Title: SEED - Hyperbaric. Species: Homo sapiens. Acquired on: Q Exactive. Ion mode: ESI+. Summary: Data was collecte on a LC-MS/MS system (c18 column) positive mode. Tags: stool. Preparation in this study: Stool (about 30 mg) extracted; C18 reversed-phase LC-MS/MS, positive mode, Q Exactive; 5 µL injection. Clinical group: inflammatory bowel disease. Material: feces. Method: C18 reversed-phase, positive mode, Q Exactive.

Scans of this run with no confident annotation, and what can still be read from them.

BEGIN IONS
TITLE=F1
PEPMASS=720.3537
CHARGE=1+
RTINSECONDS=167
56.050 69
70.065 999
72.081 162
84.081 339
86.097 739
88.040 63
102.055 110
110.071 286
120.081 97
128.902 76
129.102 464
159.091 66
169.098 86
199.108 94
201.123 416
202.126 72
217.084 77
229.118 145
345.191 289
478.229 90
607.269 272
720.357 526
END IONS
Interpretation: Ion C31H51N7NaO11+, likely [M+Na]+ of C31H51N7O11; structure open. Class: Polypeptides. Another ion of the same compound would help confirm this. (p = 0.85).
Peak formulas, by exact mass: 720.357: precursor; 607.269: C25H40N6NaO10+ (loss of C6H11NO); 201.123: C9H17N2O3+; 169.098: C8H13N2O2+; 129.102: C6H13N2O+; 120.081: C8H10N+; 110.071: C5H8N3+; 102.055: C4H8NO2+; 88.040: C3H6NO2+; 86.097: C5H12N+; 84.081: C5H10N+; 72.081: C4H10N+; 70.065: C4H8N+; 56.050: C3H6N+

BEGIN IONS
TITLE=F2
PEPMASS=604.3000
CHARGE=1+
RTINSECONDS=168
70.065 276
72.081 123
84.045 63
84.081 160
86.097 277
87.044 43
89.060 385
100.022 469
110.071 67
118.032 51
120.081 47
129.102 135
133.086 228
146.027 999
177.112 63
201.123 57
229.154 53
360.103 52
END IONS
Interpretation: Fragments with one fitting formula: 133.086 C6H13O3+, 129.102 C6H13N2O+, 110.071 C5H8N3+, 89.060 C4H9O2+, 86.097 C5H12N+, 84.081 C5H10N+, 84.045 C4H6NO+, 72.081 C4H10N+, 70.065 C4H8N+. Often a marker: 133.086 (polyethylene glycol unit), 89.060 (polyethylene glycol unit), 86.097 (leucine or isoleucine immonium); isomers are possible.

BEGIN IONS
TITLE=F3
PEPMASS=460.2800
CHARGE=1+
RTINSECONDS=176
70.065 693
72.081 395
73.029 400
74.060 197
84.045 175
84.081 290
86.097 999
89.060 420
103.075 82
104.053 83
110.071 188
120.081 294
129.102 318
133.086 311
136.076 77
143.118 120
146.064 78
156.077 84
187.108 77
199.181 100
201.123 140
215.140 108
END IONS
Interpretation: Best ion formula, uncertain: C23H43NO6P+. This spectrum alone may not be enough to confirm it. (p = 0.54).
Peak formulas, by exact mass: 136.076: C8H10NO+; 120.081: C8H10N+; 103.075: C5H11O2+; 86.097: C5H12N+; 84.081: C5H10N+; 84.045: C4H6NO+; 74.060: C3H8NO+; 73.029: C3H5O2+; 72.081: C4H10N+; 70.065: C4H8N+

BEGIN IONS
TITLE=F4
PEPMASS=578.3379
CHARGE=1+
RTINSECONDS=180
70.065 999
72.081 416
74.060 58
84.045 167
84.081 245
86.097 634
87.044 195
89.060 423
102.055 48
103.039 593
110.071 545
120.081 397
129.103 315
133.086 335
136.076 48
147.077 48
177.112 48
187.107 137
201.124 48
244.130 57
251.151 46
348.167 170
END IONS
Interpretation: Fragments with one fitting formula: 133.086 C6H13O3+, 129.103 C6H13N2O+, 120.081 C8H10N+, 110.071 C5H8N3+, 103.039 C4H7O3+, 89.060 C4H9O2+, 87.044 C4H7O2+, 86.097 C5H12N+, 84.081 C5H10N+, 84.045 C4H6NO+, 74.060 C3H8NO+, 72.081 C4H10N+, 70.065 C4H8N+. Often a marker: 133.086 (polyethylene glycol unit), 120.081 (phenylalanine immonium), 110.071 (histidine immonium); isomers are possible.

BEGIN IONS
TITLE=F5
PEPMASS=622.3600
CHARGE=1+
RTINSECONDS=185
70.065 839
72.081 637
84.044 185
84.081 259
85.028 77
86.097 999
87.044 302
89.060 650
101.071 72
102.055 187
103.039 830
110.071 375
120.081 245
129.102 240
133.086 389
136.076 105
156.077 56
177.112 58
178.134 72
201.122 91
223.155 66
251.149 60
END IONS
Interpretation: Fragments with one fitting formula: 136.076 C8H10NO+, 133.086 C6H13O3+, 129.102 C6H13N2O+, 120.081 C8H10N+, 110.071 C5H8N3+, 103.039 C4H7O3+, 102.055 C4H8NO2+, 101.071 C4H9N2O+, 89.060 C4H9O2+, 87.044 C4H7O2+, 86.097 C5H12N+, 85.028 C4H5O2+, 84.081 C5H10N+, 84.044 C4H6NO+, 72.081 C4H10N+, 70.065 C4H8N+. Often a marker: 133.086 (polyethylene glycol unit), 120.081 (phenylalanine immonium), 110.071 (histidine immonium); isomers are possible.

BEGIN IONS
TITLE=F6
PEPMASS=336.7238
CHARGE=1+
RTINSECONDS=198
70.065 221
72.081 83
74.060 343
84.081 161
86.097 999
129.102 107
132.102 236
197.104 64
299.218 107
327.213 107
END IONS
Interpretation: Fragments with one fitting formula: 132.102 C6H14NO2+, 129.102 C6H13N2O+, 86.097 C5H12N+, 84.081 C5H10N+, 74.060 C3H8NO+, 72.081 C4H10N+, 70.065 C4H8N+. Often a marker: 86.097 (leucine or isoleucine immonium), 84.081 (lysine or pipecolate immonium), 70.065 (proline immonium); isomers are possible.

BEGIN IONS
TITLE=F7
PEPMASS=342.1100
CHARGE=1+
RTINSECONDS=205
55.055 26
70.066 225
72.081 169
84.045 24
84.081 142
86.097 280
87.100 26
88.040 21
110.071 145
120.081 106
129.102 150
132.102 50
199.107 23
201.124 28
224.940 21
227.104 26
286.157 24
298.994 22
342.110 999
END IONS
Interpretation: Composition C20H17NNaO3+; not identified further. Another ion of the same compound would help confirm this. (p = 0.98).
Peak formulas, by exact mass: 342.110: precursor; 120.081: C8H10N+; 88.040: C3H6NO2+; 84.081: C5H10N+; 84.045: C4H6NO+; 72.081: C4H10N+; 70.066: C4H8N+; 55.055: C4H7+

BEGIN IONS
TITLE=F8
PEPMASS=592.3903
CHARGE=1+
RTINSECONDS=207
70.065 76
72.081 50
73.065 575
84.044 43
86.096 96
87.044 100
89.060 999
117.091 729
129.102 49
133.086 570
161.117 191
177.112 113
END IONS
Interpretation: [M+NH4]+ of C26H54O13; best candidate, uncertain: CCOCCOCCOCCOCCOCCOCCOCCOCCOCCOCCOCCOCCO. Class: Organooxygen compounds. (p = 0.62).
Peak formulas, by exact mass: 177.112: C8H17O4+; 161.117: C8H17O3+; 133.086: C6H13O3+; 117.091: C6H13O2+; 89.060: C4H9O2+; 87.044: C4H7O2+; 73.065: C4H9O+
Candidates for C26H54O13 [M+NH4]+, with the chance of each: CCOCCOCCOCCOCCOCCOCCOCCOCCOCCOCCOCCOCCO: 0.62; none of these: 0.38
